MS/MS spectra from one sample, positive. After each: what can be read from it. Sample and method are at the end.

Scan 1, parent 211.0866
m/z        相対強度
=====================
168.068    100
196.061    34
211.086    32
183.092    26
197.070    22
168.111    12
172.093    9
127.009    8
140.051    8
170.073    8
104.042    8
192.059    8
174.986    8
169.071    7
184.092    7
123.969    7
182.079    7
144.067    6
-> C13H11N2O+; most likely C13H10N2O as [M+H]+. No structure assigned. A better scan would help confirm this. (p = 0.78). It comes off at 1.5 min.
Peak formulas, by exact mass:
- 211.086: precursor
- 197.070: C12H9N2O+ loss of CH2
- 183.092: C12H11N2+ loss of CO
- 168.068: C11H8N2+•
Structure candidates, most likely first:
- C[n+]1c2ccccc2nc2cc(O)ccc21 as [M]+: 7%
- 1-Methoxyphenazine, COc1cccc2nc3ccccc3nc12 as [M+H]+: 7%
- Pyocyanin, C[n+]1c2ccccc2nc2c([O-])cccc21 as [M+H]+: 6%
- something else: 80%

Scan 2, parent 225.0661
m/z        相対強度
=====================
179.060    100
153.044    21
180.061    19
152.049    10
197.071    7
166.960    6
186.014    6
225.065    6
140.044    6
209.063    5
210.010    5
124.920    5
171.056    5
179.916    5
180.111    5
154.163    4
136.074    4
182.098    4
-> Tentatively phenazine-1-carboxylic acid, O=C(O)c1cccc2nc3ccccc3nc12 (C13H8N2O2, [M+H]+). Likely class: Diazanaphthalenes. (p = 0.61). It comes off at 3.6 min.
Peak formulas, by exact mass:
- 225.065: precursor
- 197.071: C12H9N2O+ loss of CO
- 179.060: C12H7N2+ loss of CH2O2
- 171.056: C10H7N2O+ loss of C3H2O
- 152.049: C11H6N+ loss of C2H3NO2
Structure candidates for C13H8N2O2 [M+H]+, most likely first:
- phenazine-1-carboxylic acid, O=C(O)c1cccc2nc3ccccc3nc12: 61%
- something else: 39%

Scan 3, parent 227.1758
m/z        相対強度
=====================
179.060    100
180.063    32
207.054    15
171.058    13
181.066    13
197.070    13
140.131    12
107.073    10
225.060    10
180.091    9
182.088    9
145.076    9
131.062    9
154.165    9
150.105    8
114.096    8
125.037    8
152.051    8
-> Best ion formula, uncertain: C12H23N2O2+. The call may need more than this one scan. Much of the strong signal is not assigned to this ion. It comes off at 3.7 min.

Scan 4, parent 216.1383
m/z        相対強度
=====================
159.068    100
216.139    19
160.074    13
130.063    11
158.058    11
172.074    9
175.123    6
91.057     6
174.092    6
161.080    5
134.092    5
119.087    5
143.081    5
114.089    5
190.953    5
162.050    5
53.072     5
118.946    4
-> C14H18NO+; most likely C14H17NO as [M+H]+. No structure assigned. Likely class: Quinolines and derivatives. A better scan would help confirm this. (p = 0.91). It comes off at 4.2 min.
Peak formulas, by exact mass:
- 216.139: precursor
- 174.092: C11H12NO+ loss of C3H6
- 159.068: C10H9NO+•
Structure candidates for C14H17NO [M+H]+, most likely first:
- Pseudane V, CCCCCc1cc(=O)c2ccccc2[nH]1: 30%
- 2-isopentylquinoline-4-one, CC(C)CCc1cc(=O)c2ccccc2[nH]1: 9%
- something else: 61%

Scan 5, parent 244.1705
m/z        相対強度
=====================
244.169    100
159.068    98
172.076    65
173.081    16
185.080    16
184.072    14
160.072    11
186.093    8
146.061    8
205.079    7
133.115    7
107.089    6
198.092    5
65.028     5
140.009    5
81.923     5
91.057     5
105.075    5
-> C16H22NO+; most likely C16H21NO as [M+H]+. No structure assigned. Likely class: Quinolines and derivatives. (p = 0.86). It comes off at 4.9 min.
Peak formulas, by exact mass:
- 244.169: precursor
- 172.076: C11H10NO+ loss of C5H12
- 159.068: C10H9NO+•
Structure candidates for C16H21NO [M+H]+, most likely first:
- HHQ, CCCCCCCc1cc(=O)c2ccccc2[nH]1: 12%
- 2-(5-methylhexyl)-1H-quinolin-4-one, CC(C)CCCCc1cc(=O)c2ccccc2[nH]1: 5%
- something else: 83%

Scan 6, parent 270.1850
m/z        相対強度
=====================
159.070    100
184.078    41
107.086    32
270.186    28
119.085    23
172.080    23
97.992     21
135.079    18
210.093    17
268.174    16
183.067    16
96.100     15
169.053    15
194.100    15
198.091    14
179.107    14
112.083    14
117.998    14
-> C18H24NO+; most likely C18H23NO as [M+H]+. No structure assigned. Much of the strong signal is not assigned to this ion. It comes off at 5.6 min.

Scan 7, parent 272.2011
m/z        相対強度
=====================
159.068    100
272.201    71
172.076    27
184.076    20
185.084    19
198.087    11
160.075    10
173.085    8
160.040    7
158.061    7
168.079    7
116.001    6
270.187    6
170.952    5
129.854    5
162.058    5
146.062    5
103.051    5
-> C18H26NO+; most likely C18H25NO as [M+H]+. No structure assigned. Likely class: Quinolines and derivatives. (p = 0.83). It comes off at 5.7 min.
Peak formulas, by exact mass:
- 272.201: precursor
- 172.076: C11H10NO+
- 160.075: C10H10NO+
- 159.068: C10H9NO+•

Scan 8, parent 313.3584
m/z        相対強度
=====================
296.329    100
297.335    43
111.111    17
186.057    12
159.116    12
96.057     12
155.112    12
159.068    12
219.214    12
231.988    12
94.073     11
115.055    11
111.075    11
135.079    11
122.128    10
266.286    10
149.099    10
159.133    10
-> Best ion formula, uncertain: C20H45N2+. Much of the strong signal is not assigned to this ion. It comes off at 5.8 min.

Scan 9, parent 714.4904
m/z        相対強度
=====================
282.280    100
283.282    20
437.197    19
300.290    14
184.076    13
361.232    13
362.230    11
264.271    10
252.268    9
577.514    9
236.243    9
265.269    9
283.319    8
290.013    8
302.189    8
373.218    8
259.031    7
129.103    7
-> By mass alone: 129.103 C6H13N2O+. No formula scored well. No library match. It comes off at 5.9 min.

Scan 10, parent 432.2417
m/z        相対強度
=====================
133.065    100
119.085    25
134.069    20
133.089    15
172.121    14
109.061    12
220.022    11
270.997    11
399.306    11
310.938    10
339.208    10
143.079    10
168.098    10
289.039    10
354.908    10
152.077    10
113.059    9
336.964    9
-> By mass alone: 119.085 C9H11+. No formula scored well. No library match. It comes off at 6.1 min.

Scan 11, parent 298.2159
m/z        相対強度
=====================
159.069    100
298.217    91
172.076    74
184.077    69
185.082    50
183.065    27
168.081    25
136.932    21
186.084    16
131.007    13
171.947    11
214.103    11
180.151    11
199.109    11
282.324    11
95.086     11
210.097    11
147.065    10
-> By mass alone: 95.086 C7H11+. No formula scored well. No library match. It comes off at 6.1 min.

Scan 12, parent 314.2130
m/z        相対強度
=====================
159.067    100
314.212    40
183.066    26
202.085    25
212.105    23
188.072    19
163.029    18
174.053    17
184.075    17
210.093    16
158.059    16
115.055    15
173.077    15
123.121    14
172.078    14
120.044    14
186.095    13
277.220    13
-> Best ion formula, uncertain: C20H28NO2+. A better scan would help confirm this. It comes off at 6.2 min.

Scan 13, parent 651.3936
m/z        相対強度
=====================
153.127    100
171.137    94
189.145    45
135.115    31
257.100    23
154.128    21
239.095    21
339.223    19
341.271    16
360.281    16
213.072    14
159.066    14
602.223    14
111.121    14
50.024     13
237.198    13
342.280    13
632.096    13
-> Best ion formula, uncertain: C32H59O13+. This ion alone may not settle the call. It comes off at 6.3 min.

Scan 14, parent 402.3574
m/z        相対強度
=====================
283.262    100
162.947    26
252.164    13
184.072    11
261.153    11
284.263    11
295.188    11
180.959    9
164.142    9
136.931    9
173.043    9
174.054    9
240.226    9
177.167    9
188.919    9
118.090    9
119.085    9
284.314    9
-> Best ion formula, uncertain: C23H48NO4+. (p = 0.61). It comes off at 6.5 min.
Peak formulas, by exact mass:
- 283.262: C18H35O2+
- 164.142: C11H18N+
- 119.085: C9H11+

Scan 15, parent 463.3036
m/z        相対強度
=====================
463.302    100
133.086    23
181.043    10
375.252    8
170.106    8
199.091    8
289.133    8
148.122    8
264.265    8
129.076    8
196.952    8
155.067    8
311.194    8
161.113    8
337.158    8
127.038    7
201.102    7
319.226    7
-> Best ion formula, uncertain: C25H44NaO6+. This ion alone may not settle the call. It comes off at 6.7 min.

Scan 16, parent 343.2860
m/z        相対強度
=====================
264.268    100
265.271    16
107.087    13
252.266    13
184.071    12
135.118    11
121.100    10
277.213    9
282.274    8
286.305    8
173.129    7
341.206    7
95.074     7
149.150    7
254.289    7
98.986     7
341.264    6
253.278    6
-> By mass alone: 135.118 C10H15+. No formula scored well. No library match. It comes off at 6.8 min.

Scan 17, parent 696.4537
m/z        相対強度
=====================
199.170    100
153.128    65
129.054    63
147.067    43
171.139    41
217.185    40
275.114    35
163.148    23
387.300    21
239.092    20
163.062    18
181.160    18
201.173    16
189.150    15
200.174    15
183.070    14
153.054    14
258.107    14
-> Best ion formula, uncertain: C34H66NO13+. Likely class: Fatty Acyls. (p = 0.74). It comes off at 6.9 min.
Peak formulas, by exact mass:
- 239.092: C12H15O5+
- 199.170: C12H23O2+
- 189.150: C13H19N+•
- 163.148: C12H19+
- 163.062: C9H9NO2+•
- 153.054: C8H9O3+
- 129.054: C6H9O3+

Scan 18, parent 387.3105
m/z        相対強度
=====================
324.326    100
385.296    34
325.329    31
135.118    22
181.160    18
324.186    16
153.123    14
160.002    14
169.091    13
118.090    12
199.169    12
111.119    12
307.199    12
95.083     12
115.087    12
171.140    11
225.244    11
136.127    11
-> By mass alone: 115.087 C5H11N2O+. No formula scored well. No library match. It comes off at 6.9 min.

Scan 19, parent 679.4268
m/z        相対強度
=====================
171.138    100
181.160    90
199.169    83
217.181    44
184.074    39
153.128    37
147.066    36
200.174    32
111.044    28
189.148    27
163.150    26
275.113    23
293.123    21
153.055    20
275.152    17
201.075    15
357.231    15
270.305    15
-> By mass alone: 153.128 C10H17O+, 153.055 C8H9O3+. No formula scored well. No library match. It comes off at 6.9 min.

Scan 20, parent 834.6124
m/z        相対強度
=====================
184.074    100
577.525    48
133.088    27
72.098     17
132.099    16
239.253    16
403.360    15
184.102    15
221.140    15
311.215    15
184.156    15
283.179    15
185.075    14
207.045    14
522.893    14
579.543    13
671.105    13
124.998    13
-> Best ion formula, uncertain: C47H90KNO6P+. This ion alone may not settle the call. It comes off at 7.1 min.

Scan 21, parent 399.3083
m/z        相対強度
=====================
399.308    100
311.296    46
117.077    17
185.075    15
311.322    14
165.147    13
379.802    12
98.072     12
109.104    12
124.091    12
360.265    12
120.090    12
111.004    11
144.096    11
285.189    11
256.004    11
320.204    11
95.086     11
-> By mass alone: 95.086 C7H11+. No formula scored well. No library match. It comes off at 7.2 min.

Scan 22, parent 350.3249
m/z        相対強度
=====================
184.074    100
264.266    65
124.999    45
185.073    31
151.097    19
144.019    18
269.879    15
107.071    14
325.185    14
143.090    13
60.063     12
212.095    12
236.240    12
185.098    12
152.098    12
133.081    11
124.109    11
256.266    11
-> By mass alone: 107.071 C4H11O3+. No formula scored well. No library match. It comes off at 7.3 min.

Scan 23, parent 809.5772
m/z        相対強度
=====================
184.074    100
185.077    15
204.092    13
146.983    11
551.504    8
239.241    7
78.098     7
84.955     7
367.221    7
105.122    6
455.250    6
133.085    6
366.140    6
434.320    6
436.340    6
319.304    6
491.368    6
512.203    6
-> Best ion formula, uncertain: C45H82N2O8P+. It comes off at 7.3 min.
Peak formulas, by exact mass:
- 455.250: C19H40N2O8P+
- 436.340: C26H46NO4+
- 367.221: C19H31N2O5+
- 184.074: C5H15NO4P+

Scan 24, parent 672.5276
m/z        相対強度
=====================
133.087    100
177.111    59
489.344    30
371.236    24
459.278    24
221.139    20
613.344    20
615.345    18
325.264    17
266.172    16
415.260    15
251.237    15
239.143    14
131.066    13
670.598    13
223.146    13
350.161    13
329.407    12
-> Best ion formula, uncertain: C34H74NO11+. It comes off at 7.5 min.

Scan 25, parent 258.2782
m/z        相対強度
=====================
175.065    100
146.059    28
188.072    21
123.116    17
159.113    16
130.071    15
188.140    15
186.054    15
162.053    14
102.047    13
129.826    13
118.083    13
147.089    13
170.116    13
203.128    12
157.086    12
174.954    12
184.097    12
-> No formula scored well. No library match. It comes off at 7.7 min.

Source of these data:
Source given for the study: Pseudomonas aeruginosa group
MS platform: maXis
Health: cystic fibrosis
Setting: pH 7
Material: sputum culture in artificial CF medium
Project: WinCF pH Experiments
Repository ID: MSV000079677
